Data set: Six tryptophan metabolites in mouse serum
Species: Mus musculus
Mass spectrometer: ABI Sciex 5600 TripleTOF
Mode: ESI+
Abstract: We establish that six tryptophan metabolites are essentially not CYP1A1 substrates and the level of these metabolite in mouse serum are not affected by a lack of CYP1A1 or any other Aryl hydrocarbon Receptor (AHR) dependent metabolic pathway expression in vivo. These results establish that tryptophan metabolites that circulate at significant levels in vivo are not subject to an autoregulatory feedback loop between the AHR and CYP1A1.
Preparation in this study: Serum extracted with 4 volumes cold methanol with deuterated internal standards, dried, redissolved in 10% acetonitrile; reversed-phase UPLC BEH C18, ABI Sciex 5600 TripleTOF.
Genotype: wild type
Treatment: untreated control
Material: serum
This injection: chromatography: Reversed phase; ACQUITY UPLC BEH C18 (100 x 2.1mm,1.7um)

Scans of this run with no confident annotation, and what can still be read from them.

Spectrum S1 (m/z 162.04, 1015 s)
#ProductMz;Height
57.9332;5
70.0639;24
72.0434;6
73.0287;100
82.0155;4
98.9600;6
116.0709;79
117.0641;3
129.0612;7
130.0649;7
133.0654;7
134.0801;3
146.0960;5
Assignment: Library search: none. Formula: undetermined.

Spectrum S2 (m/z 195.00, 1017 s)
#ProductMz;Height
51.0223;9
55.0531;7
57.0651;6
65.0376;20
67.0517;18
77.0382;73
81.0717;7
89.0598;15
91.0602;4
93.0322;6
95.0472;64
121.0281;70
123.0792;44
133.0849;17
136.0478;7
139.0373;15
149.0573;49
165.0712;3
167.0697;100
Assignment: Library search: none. Formula: undetermined.

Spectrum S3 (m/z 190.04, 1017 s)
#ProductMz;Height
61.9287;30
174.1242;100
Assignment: Reads as inorganic or metal-containing ion. This scan alone may not settle the call.

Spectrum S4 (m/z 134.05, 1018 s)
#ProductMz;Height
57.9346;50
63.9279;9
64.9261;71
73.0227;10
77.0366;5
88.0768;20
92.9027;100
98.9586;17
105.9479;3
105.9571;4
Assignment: Reads as inorganic or metal-containing ion.

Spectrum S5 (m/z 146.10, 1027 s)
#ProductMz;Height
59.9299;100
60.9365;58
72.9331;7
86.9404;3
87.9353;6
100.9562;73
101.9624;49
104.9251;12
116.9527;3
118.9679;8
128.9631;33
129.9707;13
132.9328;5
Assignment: Reads as inorganic or metal-containing ion.

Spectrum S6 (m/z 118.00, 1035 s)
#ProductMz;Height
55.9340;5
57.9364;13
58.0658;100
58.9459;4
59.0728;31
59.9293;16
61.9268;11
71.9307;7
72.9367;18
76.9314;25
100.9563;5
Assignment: Reads as inorganic or metal-containing ion. This scan alone may not settle the call.

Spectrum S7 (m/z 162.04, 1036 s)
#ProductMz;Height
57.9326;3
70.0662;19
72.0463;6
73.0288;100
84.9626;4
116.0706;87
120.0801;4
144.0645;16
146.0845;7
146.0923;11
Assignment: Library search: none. Formula: undetermined.

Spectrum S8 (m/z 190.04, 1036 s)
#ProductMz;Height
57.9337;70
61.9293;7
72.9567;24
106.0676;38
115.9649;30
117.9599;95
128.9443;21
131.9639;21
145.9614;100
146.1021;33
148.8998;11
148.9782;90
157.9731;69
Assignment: Reads as inorganic or metal-containing ion. This scan alone may not settle the call.
